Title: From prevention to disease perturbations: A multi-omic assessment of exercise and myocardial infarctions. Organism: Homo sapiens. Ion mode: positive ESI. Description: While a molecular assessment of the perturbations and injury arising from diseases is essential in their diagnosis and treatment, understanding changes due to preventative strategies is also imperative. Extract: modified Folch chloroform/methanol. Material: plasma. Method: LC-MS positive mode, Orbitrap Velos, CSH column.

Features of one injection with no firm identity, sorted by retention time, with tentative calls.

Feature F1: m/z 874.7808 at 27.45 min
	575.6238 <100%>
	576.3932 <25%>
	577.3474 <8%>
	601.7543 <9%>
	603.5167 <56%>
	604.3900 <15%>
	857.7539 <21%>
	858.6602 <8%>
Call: Ion formula probably C55H104NO6+. This scan alone may not settle the call.

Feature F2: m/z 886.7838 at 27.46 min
	563.5087 <5%>
	575.5535 <3%>
	587.5261 <33%> C35H71O6+
	589.5422 <53%>
	591.5573 <21%>
	599.5472 <45%>
	601.5139 <27%>
	603.5346 <4%> C39H71O4+
	613.5704 <6%>
	627.5516 <3%>
	851.7813 <13%>
	869.0810 <6%>
	869.7891 <100%>
Call: Ion formula C56H104NO6+; adduct and structure open. This scan alone may not settle the call. Estimated probability 0.98.

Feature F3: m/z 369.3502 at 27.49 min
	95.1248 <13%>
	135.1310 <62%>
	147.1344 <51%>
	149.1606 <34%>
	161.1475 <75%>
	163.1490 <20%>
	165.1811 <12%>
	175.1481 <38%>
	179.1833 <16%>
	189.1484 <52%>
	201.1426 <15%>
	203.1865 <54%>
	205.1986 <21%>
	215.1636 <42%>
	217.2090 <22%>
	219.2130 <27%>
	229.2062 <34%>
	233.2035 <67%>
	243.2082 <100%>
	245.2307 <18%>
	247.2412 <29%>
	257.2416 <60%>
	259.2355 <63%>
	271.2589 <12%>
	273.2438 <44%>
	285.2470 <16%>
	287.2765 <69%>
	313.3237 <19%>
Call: Ion formula C27H45+; adduct and structure open. This scan alone may not settle the call. Some main peaks are unassigned, so the spectrum may be mixed.

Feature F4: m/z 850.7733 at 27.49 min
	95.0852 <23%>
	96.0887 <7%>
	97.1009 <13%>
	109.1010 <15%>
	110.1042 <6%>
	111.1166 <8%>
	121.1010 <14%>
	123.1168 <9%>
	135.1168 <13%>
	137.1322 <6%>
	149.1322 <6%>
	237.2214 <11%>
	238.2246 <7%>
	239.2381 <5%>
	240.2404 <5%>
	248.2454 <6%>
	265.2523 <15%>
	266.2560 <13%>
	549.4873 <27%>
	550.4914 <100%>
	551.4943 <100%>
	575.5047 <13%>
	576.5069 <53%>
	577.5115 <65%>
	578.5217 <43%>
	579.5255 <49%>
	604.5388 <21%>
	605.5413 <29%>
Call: Ion formula C53H102NO6+; adduct and structure open. The selected precursor is its M+2 isotope peak.

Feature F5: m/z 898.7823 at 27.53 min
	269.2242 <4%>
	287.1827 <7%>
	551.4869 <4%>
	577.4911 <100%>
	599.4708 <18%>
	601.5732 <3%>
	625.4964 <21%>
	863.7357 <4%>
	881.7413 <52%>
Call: Ion formula probably C57H104NO6+. Some main peaks are unassigned, so the spectrum may be mixed.

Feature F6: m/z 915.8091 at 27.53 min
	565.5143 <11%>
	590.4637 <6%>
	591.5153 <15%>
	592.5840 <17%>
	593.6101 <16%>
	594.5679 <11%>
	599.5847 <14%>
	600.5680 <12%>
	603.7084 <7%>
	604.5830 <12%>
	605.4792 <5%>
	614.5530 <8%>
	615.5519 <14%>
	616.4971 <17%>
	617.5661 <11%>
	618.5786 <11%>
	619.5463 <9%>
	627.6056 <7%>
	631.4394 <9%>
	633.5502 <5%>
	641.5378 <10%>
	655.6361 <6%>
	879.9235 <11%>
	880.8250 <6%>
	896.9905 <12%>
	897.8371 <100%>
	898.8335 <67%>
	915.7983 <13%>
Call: Ion formula probably C57H107N2O6+. Another ion of the same compound would help confirm this.

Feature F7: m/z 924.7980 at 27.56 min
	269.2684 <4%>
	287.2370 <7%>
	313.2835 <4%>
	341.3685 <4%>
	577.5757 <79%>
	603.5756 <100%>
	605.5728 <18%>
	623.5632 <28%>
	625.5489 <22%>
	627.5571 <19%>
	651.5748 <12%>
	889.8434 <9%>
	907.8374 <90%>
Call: Ion formula probably C59H106NO6+.

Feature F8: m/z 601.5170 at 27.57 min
	93.0697 <11%> C7H9+
	95.0853 <47%> C7H11+
	97.1010 <15%> C7H13+
	107.0855 <11%> C8H11+
	109.1012 <34%> C8H13+
	111.1168 <8%> C8H15+
	119.0856 <4%> C9H11+
	121.1012 <27%> C9H13+
	123.1169 <18%> C9H15+
	133.1013 <7%> C10H13+
	135.1170 <26%> C10H15+
	137.1327 <10%> C10H17+
	147.1171 <6%> C11H15+
	149.1326 <16%> C11H17+
	151.1483 <6%> C11H19+
	153.1275 <4%> C10H17O+
	161.1327 <7%> C12H17+
	163.1483 <10%> C12H19+
	165.1639 <5%> C12H21+
	175.1483 <7%> C13H19+
	245.2268 <7%> C18H29+
	247.2424 <10%> C18H31+
	263.2374 <22%> C18H31O+
	264.2408 <4%>
	265.2528 <19%> C18H33O+
	527.4830 <4%> C36H63O2+
	545.4939 <8%> C36H65O3+
	601.5198 <100%> precursor
Call: Ion formula probably C39H69O4+. Estimated probability 0.85.

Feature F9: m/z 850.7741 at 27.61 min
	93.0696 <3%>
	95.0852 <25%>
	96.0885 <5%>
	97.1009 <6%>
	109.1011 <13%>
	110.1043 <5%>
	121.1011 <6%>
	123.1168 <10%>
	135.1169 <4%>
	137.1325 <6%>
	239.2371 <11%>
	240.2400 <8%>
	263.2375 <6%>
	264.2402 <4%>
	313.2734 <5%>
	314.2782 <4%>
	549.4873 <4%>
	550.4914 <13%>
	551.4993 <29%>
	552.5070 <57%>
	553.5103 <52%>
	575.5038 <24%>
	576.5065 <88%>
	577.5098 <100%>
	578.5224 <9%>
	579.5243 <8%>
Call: Ion formula C53H102NO6+; adduct and structure open. The selected precursor is its M+2 isotope peak.

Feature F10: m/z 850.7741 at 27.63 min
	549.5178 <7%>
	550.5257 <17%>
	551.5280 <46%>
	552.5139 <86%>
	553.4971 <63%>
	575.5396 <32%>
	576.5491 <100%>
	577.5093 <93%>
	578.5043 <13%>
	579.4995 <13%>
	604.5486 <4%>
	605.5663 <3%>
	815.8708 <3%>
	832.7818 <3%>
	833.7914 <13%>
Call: Ion formula C53H102NO6+; adduct and structure open. The selected precursor is its M+2 isotope peak.

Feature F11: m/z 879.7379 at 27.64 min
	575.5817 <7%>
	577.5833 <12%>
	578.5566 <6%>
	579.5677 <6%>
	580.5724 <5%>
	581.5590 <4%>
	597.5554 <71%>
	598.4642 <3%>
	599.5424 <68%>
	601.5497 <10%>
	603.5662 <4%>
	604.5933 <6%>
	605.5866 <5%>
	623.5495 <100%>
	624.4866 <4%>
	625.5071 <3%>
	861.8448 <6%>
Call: Ion formula C55H100NaO6+; adduct and structure open. This scan alone may not settle the call.

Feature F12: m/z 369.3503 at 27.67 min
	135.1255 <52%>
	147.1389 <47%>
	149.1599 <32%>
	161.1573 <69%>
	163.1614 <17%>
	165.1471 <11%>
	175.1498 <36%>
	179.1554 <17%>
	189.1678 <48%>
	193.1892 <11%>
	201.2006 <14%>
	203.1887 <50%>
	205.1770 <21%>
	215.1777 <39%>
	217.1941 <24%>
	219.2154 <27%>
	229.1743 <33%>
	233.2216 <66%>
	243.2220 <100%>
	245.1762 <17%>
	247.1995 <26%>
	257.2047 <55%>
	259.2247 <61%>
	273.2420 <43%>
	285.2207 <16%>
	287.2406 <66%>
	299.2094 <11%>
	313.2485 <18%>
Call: Ion formula C27H45+; adduct and structure open. This scan alone may not settle the call. Some main peaks are unassigned, so the spectrum may be mixed.

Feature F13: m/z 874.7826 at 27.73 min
	551.5695 <4%>
	573.5969 <3%>
	575.6140 <73%> C40H79O+
	577.5366 <87%>
	579.5519 <5%>
	601.5792 <100%> C40H75NO2+•
	603.5357 <11%> C39H71O4+
	839.8153 <9%>
	857.8205 <52%>
Call: Ion formula probably C55H104NO6+. Estimated probability 0.84.

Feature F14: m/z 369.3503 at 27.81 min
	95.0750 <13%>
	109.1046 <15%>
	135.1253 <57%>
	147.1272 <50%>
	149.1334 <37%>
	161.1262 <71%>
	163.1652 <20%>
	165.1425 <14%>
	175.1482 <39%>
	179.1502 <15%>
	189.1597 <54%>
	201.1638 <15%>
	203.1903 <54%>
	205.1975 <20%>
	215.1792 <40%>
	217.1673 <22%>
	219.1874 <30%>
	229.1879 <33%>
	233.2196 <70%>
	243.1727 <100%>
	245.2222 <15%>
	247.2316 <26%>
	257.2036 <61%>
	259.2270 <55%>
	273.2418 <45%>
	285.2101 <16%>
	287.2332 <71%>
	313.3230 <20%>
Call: Ion formula probably C27H45+. This scan alone may not settle the call. Some main peaks are unassigned, so the spectrum may be mixed.

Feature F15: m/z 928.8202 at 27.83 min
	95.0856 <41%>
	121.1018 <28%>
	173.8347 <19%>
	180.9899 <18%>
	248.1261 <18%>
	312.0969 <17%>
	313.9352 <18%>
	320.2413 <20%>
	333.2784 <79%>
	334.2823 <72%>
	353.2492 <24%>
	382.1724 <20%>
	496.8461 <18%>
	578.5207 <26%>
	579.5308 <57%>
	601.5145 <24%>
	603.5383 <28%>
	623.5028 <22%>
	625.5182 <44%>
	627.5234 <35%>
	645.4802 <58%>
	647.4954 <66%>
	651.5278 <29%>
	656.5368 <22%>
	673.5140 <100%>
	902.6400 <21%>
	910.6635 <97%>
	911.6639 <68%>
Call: Ion formula probably C59H108NO6+. The selected precursor is its M+2 isotope peak.

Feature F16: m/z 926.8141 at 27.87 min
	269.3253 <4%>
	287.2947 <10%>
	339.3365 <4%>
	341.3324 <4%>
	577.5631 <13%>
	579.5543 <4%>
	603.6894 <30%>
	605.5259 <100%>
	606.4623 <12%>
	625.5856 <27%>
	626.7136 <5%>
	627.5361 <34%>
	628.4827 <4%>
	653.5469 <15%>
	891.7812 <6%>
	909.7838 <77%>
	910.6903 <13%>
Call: Ion formula C59H108NO6+; adduct and structure open. This scan alone may not settle the call.

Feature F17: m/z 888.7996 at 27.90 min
	575.4871 <12%>
	577.5259 <7%>
	587.6301 <4%>
	589.5419 <88%>
	591.4985 <83%> C37H67O5+
	601.5417 <100%> C36H73O6+
	603.4916 <24%>
	615.5146 <22%>
	617.5715 <3%>
	853.7357 <10%>
	871.7358 <64%>
Call: Ion formula probably C56H106NO6+. Estimated probability 0.64.

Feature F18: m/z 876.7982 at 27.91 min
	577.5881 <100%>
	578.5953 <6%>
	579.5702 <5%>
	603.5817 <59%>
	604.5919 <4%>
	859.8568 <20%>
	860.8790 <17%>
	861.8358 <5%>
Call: Ion formula probably C55H106NO6+. This scan alone may not settle the call.

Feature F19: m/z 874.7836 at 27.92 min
	551.4968 <12%>
	575.5255 <74%> C34H71O6+
	577.4710 <76%> C35H63NO5+•
	601.5057 <100%> C38H67NO4+•
	603.5151 <8%>
	839.7318 <9%>
	857.0327 <6%>
	857.7875 <50%>
Call: Ion formula probably C55H104NO6+. Estimated probability 0.80.
